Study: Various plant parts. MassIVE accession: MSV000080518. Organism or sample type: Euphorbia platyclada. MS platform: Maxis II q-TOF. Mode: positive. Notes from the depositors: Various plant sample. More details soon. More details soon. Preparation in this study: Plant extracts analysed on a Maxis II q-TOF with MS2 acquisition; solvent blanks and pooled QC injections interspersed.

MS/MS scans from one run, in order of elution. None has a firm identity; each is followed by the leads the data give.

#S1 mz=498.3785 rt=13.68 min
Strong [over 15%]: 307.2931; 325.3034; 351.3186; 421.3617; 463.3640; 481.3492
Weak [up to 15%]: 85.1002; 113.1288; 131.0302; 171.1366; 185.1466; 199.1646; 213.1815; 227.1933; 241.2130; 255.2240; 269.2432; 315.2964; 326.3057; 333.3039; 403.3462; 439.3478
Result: Precursor loses NH3 to 481.3492. Small ions: 85.1002 C6H13+. No formula scored well. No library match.

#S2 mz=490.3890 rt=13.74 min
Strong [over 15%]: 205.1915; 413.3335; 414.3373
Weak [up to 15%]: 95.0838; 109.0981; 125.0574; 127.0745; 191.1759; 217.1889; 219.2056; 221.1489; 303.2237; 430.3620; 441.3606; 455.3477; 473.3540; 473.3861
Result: Composition C30H52NO4+; not identified further. A better scan would help confirm this. Much of the strong signal is not assigned to this ion.

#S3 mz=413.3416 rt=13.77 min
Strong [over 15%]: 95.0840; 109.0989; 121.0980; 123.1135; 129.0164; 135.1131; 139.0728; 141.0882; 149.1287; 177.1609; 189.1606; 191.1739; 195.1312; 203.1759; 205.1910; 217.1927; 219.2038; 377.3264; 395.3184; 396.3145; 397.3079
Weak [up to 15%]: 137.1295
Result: Precursor loses NH3 to 396.3145. No formula scored well. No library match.

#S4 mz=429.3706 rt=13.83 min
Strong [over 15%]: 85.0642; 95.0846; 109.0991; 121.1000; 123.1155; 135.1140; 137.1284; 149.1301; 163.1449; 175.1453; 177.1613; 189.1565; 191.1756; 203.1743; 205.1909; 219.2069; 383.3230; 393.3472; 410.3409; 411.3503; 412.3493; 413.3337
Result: Precursor loses 2 H2O to 393.3472. No formula scored well. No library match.

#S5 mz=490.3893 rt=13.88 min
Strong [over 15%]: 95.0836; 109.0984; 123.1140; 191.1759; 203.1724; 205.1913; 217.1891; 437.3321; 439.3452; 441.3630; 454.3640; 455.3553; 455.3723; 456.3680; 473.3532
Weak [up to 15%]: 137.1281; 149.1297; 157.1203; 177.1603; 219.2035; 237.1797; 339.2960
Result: Precursor loses H2O + NH3 to 455.3553, 2 H2O to 454.3640. No formula scored well. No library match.

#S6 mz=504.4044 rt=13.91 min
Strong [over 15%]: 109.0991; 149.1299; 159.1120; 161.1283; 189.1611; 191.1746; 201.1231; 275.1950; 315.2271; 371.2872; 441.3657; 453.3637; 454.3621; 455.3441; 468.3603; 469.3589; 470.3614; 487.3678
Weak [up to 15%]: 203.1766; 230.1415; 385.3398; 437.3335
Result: Composition C31H54NO4+; not identified further. A better scan would help confirm this.

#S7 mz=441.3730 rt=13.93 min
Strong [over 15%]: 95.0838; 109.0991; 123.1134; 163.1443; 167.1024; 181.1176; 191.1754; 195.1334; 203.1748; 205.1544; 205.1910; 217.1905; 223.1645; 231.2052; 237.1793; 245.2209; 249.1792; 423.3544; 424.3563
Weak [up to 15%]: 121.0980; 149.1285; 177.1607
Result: Candidate ion formulas, none certain: C25H49N2O4+ (93% of fragment height). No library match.

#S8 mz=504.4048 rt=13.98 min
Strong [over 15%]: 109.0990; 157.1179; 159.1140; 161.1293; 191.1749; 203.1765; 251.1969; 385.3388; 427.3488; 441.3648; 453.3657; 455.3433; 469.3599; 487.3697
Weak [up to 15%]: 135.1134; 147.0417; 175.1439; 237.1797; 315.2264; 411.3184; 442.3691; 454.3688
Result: Composition C31H54NO4+; not identified further. A better scan would help confirm this. Much of the strong signal is not assigned to this ion.

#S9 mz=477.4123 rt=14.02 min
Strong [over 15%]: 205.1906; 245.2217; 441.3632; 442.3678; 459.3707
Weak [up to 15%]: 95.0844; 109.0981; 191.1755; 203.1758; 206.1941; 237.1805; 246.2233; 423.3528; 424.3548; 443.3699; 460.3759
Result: Best ion formula, uncertain: C30H54NO3+. What was isolated is the M+1 isotope of that ion.

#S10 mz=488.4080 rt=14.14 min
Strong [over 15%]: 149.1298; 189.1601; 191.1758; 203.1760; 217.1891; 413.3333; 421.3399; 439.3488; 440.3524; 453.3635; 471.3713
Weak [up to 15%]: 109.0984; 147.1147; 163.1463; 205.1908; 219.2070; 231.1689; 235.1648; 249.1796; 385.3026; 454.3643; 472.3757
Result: Composition C31H54NO3+; not identified further. A better scan would help confirm this.

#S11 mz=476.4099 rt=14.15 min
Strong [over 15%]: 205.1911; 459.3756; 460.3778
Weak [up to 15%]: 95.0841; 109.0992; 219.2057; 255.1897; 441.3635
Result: Best ion formula, uncertain: C30H54NO3+. Much of the strong signal is not assigned to this ion.

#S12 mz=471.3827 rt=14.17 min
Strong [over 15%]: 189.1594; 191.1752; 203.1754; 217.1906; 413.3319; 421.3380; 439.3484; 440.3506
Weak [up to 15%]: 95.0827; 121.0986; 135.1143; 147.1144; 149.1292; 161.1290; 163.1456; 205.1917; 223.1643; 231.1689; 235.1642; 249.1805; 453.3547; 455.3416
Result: Best ion formula, uncertain: C31H51O3+. A better scan would help confirm this. Much of the strong signal is not assigned to this ion.

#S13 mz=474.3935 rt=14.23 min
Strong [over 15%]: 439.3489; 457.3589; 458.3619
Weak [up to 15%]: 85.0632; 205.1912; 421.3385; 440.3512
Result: Best ion formula, uncertain: C30H52NO3+. This ion alone may not settle the call.

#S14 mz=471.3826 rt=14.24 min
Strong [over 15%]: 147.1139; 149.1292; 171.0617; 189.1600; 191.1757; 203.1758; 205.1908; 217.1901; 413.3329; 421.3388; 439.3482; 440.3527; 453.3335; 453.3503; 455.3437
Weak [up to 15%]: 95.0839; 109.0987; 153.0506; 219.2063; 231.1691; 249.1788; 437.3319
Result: C31H51O3+; most likely C31H50O3 as [M+H]+. No structure assigned. Much of the strong signal is not assigned to this ion.

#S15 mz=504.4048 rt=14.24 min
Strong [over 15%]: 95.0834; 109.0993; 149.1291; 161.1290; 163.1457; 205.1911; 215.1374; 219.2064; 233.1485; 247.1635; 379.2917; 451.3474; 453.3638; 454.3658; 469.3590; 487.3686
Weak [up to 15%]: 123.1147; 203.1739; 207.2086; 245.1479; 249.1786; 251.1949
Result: Composition C31H54NO4+; not identified further. Much of the strong signal is not assigned to this ion.

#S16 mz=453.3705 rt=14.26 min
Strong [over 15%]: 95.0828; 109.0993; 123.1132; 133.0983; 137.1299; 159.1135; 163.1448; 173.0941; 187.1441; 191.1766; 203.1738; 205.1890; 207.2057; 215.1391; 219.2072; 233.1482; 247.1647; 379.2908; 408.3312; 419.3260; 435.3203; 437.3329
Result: Candidate ion formulas, none certain: C26H49N2O4+ (78% of fragment height). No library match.

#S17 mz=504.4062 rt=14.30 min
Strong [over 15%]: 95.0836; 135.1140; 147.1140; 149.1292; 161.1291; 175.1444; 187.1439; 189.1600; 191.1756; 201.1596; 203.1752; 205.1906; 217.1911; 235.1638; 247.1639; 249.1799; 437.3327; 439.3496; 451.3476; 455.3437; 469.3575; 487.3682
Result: Composition C31H54NO4+; not identified further. A better scan would help confirm this. Much of the strong signal is not assigned to this ion.

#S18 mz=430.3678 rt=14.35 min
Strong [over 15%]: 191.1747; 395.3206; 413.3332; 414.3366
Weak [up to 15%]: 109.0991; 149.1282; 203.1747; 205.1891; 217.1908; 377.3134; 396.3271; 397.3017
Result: Composition C28H48NO2+; not identified further. Much of the strong signal is not assigned to this ion.

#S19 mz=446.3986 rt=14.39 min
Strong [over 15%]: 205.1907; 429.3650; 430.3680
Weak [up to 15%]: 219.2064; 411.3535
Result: Composition C29H52NO2+; not identified further. A better scan would help confirm this. Much of the strong signal is not assigned to this ion.

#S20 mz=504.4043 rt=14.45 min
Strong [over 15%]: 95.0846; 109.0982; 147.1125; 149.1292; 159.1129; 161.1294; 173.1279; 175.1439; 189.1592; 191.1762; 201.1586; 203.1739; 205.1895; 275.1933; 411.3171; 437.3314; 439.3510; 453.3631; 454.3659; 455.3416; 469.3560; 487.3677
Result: Composition C31H54NO4+; not identified further. Much of the strong signal is not assigned to this ion.

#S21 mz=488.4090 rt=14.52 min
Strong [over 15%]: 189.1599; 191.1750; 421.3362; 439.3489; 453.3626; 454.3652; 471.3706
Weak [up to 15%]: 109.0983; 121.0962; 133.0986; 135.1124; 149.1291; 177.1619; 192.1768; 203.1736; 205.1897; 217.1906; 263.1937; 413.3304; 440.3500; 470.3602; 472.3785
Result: Best ion formula, uncertain: C31H54NO3+. This ion alone may not settle the call.

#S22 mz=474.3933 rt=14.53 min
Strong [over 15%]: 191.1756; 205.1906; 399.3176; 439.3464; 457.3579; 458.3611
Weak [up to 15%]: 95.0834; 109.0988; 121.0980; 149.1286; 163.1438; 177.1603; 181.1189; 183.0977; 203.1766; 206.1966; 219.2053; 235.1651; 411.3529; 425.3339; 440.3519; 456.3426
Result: C30H52NO3+; most likely C30H48O3 as [M+NH4]+. No structure assigned.
